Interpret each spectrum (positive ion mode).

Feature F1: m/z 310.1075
121.0267 1
134.0565 1
159.0465 1
189.0542 2 C11H9O3+
202.0481 1
211.0734 1
215.0347 1 C12H7O4+
227.0388 1
228.0264 2
239.0730 1
240.0634 4
243.0513 1
244.0616 2 C13H10NO4+
252.0637 1
256.0614 5 C14H10NO4+
257.0658 1
263.0787 1
264.1001 2
266.0701 1
267.0447 1
268.0600 6 C15H10NO4+
268.0908 1
269.0673 1 C15H11NO4+•
270.0668 1
275.0712 1 C18H11O3+
277.0735 1 C17H11NO3+•
279.0745 7
280.0662 3
281.0685 5 C16H11NO4+•
282.0754 3 C16H12NO4+
288.0647 1
292.0965 5 C18H14NO3+
293.0940 1
294.0765 2 C17H12NO4+
295.0836 4 C17H13NO4+•
310.1076 100 precursor
Call: Composition C18H16NO4+; not identified further. It comes off at 360 s.
Chance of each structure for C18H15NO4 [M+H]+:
- 6,9-dihydroxy-3,3-dimethyl-12H-pyrano[2,3-c]acridin-7-one, CC1(C)C=Cc2c(cc(O)c3c(=O)c4cc(O)ccc4[nH]c23)O1 (0.29)
- atolaphyllidine, CC1(C)C=Cc2c(cc(O)c3c(=O)c4cccc(O)c4[nH]c23)O1 (0.12)
- 5,6-dihydroxy-3,3-dimethyl-12H-pyrano[2,3-c]acridin-7-one, CC1(C)C=Cc2c(c(O)c(O)c3c(=O)c4ccccc4[nH]c23)O1 (0.06)
- CC1(C)C=Cc2c(cc3oc4ncccc4c(=O)c3c2CO)O1 (0.03)
- something else (0.50)

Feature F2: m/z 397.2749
81.0683 11
105.0712 13
119.0852 29 C9H11+
123.1176 16 C9H15+
128.0664 7
145.0707 8
145.1011 21 C11H13+
146.1077 8
147.0457 15
159.1176 18 C12H15+
161.1337 64
175.0392 100 C10H7O3+
176.0443 8
189.0517 8
201.0569 7
201.1648 51 C15H21+
219.1761 11
229.0883 16
229.1223 7 C15H17O2+
250.1628 8
264.0729 14
266.0688 14
289.2152 9 C19H29O2+
292.1172 8
297.1487 47 C19H21O3+
310.2271 9
331.0518 10
349.0545 11
349.1422 23
367.1555 9
379.2690 14
386.1146 17
387.1154 9
395.1845 27
395.2186 14
397.2742 83 precursor
Call: Tentative composition C26H37O3+. It comes off at 452 s.

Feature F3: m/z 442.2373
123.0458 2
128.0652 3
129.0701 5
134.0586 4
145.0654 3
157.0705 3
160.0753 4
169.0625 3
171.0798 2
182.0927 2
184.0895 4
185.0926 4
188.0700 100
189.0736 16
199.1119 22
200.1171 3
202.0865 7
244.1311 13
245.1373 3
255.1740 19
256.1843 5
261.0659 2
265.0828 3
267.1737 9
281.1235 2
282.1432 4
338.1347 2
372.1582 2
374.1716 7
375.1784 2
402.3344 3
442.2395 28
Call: Candidate ion formulas, none certain: C21H36N3O5S+ (86% of fragment height). Fragments with one fitting formula: 129.0701 C10H9+. It comes off at 500 s.

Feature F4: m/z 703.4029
143.0137 41
145.0098 2
163.1480 3
243.1718 38 C15H24NaO+
244.1757 6
261.1830 2
363.1968 100
364.1997 26
365.1361 40
365.1953 6
366.1389 8
Call: Tentative composition C38H64NaO6S2+. It comes off at 422 s.

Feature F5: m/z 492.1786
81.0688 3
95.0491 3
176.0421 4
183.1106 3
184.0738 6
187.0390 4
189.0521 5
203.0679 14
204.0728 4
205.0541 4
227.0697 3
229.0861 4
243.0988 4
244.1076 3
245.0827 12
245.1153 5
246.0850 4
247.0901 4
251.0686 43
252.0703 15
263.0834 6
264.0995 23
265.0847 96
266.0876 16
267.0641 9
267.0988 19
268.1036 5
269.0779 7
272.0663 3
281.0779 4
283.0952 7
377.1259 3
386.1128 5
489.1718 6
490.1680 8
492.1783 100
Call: Candidate ion formulas, none certain: C24H31NO8P+ (93% of fragment height). It comes off at 389 s.

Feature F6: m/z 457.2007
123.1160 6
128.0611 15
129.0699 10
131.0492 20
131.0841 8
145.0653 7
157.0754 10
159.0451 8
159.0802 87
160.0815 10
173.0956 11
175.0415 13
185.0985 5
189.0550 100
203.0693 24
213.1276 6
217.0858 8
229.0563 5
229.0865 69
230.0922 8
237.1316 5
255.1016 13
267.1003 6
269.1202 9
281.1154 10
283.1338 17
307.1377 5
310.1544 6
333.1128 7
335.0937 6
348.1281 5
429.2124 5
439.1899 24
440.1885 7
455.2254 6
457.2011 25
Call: Losses from the precursor: H2O to 439.1899. Fragments with one fitting formula: 157.0754 C10H9N2+, 129.0699 C10H9+, 123.1160 C9H15+. It comes off at 462 s.

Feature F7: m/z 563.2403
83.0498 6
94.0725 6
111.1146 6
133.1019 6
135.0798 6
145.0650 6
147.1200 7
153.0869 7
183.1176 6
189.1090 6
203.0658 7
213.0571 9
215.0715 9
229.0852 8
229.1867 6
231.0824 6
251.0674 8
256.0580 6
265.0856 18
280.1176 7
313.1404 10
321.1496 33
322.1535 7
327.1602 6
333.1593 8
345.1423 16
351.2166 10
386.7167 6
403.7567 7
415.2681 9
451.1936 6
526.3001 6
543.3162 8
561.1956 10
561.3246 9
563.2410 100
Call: Fragments with one fitting formula: 133.1019 C10H13+, 83.0498 C5H7O+. It comes off at 587 s.

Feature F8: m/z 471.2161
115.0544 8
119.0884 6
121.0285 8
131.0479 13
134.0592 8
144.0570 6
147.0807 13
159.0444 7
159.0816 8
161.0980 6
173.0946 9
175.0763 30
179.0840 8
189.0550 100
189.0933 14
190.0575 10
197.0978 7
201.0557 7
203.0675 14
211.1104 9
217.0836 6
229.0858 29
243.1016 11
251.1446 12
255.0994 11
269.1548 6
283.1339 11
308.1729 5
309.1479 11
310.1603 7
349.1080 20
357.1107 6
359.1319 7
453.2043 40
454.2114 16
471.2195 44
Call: Losses from the precursor: H2O to 453.2043. Fragments with one fitting formula: 115.0544 C9H7+. It comes off at 510 s.

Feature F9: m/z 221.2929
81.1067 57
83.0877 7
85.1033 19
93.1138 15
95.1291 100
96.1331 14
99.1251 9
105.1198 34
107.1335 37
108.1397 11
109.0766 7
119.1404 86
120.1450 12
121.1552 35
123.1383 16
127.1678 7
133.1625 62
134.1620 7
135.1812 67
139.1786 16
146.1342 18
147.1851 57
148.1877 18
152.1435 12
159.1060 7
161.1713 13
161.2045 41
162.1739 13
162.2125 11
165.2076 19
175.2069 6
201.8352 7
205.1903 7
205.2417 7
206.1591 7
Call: No confident match or formula. It comes off at 443 s.

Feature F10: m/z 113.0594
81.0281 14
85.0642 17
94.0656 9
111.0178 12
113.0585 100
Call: Likely formula C6H8O2 ([M+H]+, ion C6H9O2+). It comes off at 409 s.

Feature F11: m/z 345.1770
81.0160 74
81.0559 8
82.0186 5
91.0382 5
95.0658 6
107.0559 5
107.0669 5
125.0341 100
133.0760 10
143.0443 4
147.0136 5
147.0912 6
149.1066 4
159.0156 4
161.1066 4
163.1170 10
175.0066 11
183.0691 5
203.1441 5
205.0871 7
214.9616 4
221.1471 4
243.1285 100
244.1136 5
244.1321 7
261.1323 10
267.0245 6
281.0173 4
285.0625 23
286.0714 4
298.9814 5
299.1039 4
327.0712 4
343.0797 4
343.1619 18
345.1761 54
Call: Fragments with one fitting formula: 147.0912 C9H11N2+, 133.0760 C8H9N2+, 125.0341 C5H5N2O2+, 91.0382 C3H7O3+. It comes off at 481 s.

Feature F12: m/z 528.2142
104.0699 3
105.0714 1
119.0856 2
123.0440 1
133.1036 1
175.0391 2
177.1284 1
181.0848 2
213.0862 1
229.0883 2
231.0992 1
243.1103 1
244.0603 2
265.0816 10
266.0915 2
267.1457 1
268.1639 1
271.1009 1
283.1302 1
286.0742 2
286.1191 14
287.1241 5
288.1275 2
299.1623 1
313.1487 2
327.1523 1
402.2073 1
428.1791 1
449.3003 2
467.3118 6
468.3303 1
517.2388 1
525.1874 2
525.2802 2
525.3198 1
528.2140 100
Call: Fragments with one fitting formula: 119.0856 C9H11+, 104.0699 C4H10NO2+. It comes off at 511 s.

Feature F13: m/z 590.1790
121.1014 7 C9H13+
167.0719 5
175.0372 8 C8H8NaO3+
189.0544 7 C11H9O3+
229.0865 11 C14H13O3+
244.0639 9
245.0708 6
251.0642 8
252.0717 6 C8H14NO8+
256.0636 6
265.0845 12
266.0687 9
267.0630 9 C14H12NaO4+
267.1068 5
268.0692 7
272.0572 14
274.0707 6 C14H12NO5+
275.0766 5 C11H15O8+
322.1044 5 C17H17NNaO4+
324.1225 11 C19H18NO4+
327.2282 8
346.1060 9
349.1432 8 C22H21O4+
351.1183 22 C28H15+
352.1242 7
361.2311 8
363.1911 5
363.2651 5
371.1028 8 C25H16NaO2+
467.3123 5
469.1695 5 C32H23NO3+•
476.1444 9
478.7075 5
491.1440 8 C29H24NaO6+
588.1740 6
590.1768 100
Call: Tentatively Cn1c2c(OC3c4c(ccc5ccc(=O)oc45)OC(C)(C)C3O)cccc2c(=O)c2c(O)cc3c(c21)C=CC(C)(C)O3 (C33H29NO8, [M+Na]+). Likely class: Quinolines and derivatives. Another ion of the same compound would help confirm this. It comes off at 456 s.

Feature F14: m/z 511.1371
161.1291 1
175.0361 1 C8H8NaO3+
202.0867 1
203.0719 1
226.0552 1
228.0672 1
229.0883 1
243.0959 1
244.0632 2
245.0742 1
251.0685 8 C14H12NaO3+
257.0752 1
258.0767 3
265.0862 7 C17H13O3+
266.0531 2
266.0837 4
267.0627 25 C14H12NaO4+
267.0987 4 C15H16NaO3+
268.0677 11
269.0805 2 C16H13O4+
270.0844 1
271.0865 1
272.0928 1
280.1305 1
281.0772 10 C15H14NaO4+
282.0812 1
283.0921 1
284.1000 1
285.0742 5 C14H14NaO5+
286.0827 3
299.0879 2 C15H16NaO5+
300.0649 1
451.1014 1
509.1554 12
509.3228 9
511.1365 100 precursor
Call: Tentative composition C28H24NaO8+. It comes off at 384 s.

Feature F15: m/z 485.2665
121.0291 1 C7H5O2+
139.1149 1
148.9976 4
159.1164 1 C12H15+
161.1299 1
181.0900 1
183.0388 1
189.0537 4 C11H9O3+
203.0735 3
219.1150 1
227.0658 1
229.0408 1
229.0868 3 C14H13O3+
243.0980 1
245.1108 2
252.1732 1
259.0981 2
260.1009 1
265.0430 1
265.0824 23 C10H18O6P+
266.0887 6
276.0501 1
277.1722 4
295.1387 1
336.1273 3
337.1391 1
339.2849 4
340.2921 2
379.2776 1
467.2629 3
468.2611 2
473.2554 2
483.2161 1
483.2623 4
483.3098 1
485.2658 100 precursor
Call: Tentative composition C25H42O7P+. The call may need more than this one scan. It comes off at 544 s.
Chance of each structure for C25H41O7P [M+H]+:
- CCC=CCC=CCC=CCC=CCC=CCCCC(=O)OCC(O)COP(=O)(O)OCC (0.25)
- something else (0.75)

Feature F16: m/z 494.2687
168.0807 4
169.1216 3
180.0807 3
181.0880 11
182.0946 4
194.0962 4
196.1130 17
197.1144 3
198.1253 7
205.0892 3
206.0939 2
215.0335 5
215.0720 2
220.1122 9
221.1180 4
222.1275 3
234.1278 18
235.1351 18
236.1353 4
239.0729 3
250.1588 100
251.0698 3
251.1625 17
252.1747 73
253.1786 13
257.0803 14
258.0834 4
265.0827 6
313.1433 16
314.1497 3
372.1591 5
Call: Candidate ion formulas, none certain: C25H40N3O5S+ (100% of fragment height). It comes off at 538 s.

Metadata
Organism: Citrus sinensis
Mass spectrometer: maXis 4G
Preparation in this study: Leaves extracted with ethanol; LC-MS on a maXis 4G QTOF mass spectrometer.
Material: leaf
Extract: ethanol
Method: maXis 4G LC-MS
Project: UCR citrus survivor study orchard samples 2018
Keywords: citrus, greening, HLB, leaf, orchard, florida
